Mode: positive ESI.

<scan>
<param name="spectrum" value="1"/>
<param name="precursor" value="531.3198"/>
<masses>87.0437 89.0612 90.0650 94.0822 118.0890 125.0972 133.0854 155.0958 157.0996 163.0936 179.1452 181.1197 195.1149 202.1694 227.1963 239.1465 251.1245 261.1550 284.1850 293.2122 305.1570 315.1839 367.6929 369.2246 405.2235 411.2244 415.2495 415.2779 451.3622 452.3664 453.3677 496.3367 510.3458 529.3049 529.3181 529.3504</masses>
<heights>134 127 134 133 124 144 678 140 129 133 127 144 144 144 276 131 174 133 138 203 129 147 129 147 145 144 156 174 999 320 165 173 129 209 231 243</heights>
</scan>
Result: Mass differences fit SO3 to 451.3622. By mass alone: 125.0972 C8H13O+, 87.0437 C4H7O2+. RT = 389 s

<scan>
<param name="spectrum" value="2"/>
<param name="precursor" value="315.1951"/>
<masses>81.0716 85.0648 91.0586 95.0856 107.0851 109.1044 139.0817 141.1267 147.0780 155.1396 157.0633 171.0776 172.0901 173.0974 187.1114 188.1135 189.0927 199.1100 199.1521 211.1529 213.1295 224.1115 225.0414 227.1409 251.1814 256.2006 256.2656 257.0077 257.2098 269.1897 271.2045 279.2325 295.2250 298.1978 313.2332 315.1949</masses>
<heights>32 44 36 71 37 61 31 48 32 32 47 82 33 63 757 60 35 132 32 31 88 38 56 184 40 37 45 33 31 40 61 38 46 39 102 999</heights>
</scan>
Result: By mass alone: 95.0856 C7H11+. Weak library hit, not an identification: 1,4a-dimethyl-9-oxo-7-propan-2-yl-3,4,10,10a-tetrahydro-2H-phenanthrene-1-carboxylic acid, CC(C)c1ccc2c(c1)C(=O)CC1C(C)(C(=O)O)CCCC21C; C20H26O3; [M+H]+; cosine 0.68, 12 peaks. RT = 359 s

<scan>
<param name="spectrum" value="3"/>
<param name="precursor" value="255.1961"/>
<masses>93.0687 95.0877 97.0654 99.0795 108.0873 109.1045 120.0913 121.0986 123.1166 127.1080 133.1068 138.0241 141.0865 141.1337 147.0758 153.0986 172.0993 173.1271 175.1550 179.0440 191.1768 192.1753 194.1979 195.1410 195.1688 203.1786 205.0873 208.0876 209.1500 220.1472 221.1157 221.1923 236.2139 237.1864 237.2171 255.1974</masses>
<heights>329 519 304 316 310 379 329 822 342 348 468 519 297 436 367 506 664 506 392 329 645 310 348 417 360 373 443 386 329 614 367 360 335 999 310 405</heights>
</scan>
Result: Composition C15H27O3+; not identified further. Much of the strong signal is not assigned to this ion. RT = 343 s

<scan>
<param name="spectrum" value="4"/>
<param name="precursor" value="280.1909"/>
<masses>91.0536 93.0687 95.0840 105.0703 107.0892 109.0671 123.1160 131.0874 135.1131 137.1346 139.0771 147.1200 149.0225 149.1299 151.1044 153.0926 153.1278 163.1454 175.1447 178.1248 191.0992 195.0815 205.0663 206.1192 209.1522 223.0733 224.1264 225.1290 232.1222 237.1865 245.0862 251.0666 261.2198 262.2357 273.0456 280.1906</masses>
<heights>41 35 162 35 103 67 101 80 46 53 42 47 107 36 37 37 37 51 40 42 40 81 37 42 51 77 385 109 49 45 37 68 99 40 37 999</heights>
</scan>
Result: C16H26NO3+; most likely C16H25NO3 as [M+H]+. No structure assigned. RT = 370 s

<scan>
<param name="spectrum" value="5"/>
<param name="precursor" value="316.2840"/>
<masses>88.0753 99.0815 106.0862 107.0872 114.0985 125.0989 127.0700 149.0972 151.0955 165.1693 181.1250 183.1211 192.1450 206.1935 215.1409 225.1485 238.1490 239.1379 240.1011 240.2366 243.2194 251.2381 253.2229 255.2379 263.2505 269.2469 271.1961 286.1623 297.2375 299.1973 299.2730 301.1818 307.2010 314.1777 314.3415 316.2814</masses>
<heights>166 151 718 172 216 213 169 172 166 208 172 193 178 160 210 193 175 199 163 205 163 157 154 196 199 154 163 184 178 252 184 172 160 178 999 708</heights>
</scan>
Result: By mass alone: 106.0862 C4H12NO2+, 99.0815 C6H11O+, 88.0753 C4H10NO+. RT = 378 s

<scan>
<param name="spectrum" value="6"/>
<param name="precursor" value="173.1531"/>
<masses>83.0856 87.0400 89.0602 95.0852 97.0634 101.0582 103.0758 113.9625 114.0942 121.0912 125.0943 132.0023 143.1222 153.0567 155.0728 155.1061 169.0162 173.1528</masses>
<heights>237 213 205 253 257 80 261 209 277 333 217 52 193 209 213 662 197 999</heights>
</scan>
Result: C10H21O2+; most likely C10H20O2 as [M+H]+. No structure assigned. RT = 349 s

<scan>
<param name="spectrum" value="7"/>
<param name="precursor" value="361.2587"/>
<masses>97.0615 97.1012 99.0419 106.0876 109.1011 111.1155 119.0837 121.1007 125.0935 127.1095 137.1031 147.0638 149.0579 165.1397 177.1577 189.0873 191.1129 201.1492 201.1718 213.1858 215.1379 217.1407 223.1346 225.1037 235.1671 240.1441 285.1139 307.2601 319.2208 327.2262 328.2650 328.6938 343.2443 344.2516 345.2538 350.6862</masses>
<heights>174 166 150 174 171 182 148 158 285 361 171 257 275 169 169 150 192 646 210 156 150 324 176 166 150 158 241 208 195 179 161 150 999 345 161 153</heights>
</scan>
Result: Ion formula probably C19H37O6+. Much of the strong signal is not assigned to this ion. RT = 344 s

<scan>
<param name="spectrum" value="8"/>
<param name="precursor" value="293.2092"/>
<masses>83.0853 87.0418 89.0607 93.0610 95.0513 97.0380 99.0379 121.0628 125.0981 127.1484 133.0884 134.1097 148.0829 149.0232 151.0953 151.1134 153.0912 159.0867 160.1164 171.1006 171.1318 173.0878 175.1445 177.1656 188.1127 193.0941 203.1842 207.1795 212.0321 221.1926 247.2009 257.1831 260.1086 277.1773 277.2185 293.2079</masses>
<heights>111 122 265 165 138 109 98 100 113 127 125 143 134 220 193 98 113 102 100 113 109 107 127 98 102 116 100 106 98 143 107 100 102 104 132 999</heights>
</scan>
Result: Ion formula probably C16H30NaO3+. This ion alone may not settle the call. RT = 374 s

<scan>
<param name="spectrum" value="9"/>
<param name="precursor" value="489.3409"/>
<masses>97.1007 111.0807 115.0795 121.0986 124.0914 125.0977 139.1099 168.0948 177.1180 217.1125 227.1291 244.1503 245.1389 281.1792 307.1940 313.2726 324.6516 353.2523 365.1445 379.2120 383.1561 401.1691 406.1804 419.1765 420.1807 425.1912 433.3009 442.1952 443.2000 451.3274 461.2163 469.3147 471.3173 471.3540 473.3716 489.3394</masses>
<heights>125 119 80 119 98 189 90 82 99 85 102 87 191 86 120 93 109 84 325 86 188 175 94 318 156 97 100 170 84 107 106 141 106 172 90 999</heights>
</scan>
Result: By mass alone: 97.1007 C7H13+. RT = 377 s

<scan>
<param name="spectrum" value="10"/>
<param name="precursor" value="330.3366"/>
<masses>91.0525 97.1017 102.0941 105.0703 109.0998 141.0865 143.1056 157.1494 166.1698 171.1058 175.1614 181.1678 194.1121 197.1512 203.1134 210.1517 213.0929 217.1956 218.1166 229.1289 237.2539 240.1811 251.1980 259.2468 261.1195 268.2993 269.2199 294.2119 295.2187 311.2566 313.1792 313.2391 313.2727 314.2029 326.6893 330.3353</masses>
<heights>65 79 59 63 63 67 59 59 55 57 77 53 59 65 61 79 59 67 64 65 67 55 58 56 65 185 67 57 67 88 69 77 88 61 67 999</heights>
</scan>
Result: Ion formula probably C20H44NO2+. RT = 366 s

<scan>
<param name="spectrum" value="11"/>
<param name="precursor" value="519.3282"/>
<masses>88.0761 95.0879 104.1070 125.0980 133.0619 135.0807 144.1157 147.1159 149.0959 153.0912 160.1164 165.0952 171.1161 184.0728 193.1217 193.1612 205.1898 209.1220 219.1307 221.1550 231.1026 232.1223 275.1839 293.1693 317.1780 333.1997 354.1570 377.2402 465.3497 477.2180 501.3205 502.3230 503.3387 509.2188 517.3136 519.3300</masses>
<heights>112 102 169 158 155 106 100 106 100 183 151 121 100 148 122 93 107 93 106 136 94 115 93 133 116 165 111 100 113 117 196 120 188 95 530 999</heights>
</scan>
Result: By mass alone: 104.1070 C5H14NO+, 88.0761 C4H10NO+. Often a marker: 104.1070 (choline); isomers are possible. RT = 342 s

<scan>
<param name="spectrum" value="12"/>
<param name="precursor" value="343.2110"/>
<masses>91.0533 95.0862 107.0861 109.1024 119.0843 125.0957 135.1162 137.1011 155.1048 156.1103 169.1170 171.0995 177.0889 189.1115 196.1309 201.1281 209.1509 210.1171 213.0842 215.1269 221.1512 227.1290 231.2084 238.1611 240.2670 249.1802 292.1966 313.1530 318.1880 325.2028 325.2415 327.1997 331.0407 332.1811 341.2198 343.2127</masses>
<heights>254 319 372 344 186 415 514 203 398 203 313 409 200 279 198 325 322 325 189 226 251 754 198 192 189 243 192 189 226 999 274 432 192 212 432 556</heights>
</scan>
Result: Ion formula probably C18H31O6+. This scan alone may not settle the call. Much of the strong signal is not assigned to this ion. RT = 342 s

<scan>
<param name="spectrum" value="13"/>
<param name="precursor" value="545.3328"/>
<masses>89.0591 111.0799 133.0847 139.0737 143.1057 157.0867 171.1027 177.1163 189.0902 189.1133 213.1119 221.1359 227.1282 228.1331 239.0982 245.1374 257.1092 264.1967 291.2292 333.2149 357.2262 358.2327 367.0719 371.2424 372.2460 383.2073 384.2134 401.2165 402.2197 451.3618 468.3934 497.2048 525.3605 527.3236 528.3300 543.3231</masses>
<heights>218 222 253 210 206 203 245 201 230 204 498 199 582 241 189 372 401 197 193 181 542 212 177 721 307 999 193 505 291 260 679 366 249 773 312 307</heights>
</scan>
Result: Mass differences fit H2O to 527.3236. By mass alone: 157.0867 C8H13O3+, 89.0591 C4H9O2+. Often a marker: 89.0591 (polyethylene glycol unit); isomers are possible. Candidate ion formulas, none certain: C29H45N4O6+ (score 0.20, explains 72%). RT = 387 s

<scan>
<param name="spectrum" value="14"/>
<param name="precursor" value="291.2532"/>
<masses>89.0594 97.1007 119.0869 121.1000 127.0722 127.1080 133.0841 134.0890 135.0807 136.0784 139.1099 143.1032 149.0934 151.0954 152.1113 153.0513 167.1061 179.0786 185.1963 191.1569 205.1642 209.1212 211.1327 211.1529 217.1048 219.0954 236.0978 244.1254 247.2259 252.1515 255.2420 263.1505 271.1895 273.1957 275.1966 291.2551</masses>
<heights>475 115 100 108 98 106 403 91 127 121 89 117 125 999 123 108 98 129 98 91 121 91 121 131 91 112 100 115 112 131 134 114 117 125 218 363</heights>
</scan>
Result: C16H35O4+; most likely C16H34O4 as [M+H]+. No structure assigned. Much of the strong signal is not assigned to this ion. RT = 372 s

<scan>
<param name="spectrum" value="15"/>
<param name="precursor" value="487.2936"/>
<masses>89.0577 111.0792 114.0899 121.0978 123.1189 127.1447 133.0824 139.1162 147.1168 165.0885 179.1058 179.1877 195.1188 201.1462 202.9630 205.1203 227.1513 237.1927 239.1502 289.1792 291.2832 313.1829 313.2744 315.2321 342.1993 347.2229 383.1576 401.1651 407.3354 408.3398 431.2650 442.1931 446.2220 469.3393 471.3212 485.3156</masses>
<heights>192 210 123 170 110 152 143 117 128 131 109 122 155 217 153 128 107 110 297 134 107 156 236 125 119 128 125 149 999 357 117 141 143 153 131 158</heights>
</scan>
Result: Mass differences fit SO3 to 407.3354. By mass alone: 147.1168 C11H15+. RT = 384 s

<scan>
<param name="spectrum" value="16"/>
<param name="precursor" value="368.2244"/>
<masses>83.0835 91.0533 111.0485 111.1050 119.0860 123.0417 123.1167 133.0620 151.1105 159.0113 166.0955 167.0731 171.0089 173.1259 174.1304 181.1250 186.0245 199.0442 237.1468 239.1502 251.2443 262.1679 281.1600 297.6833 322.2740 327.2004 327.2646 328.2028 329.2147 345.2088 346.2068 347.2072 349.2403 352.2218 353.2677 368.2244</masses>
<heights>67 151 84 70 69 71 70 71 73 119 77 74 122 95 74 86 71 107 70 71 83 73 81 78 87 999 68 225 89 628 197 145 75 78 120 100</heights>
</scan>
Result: By mass alone: 123.1167 C9H15+, 119.0860 C9H11+. RT = 378 s

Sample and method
Organism: Homo sapiens
MS platform: maXis
Study design: MS/MS data were collected from the skin of people living in towns and from surfaces in their homes (walls and floors of living room, bedroom, kitchen and bathroom). The study looks at how urbanization and house features shape the chemistry of skin and the built environment.
Material: house floor surface swab
Project: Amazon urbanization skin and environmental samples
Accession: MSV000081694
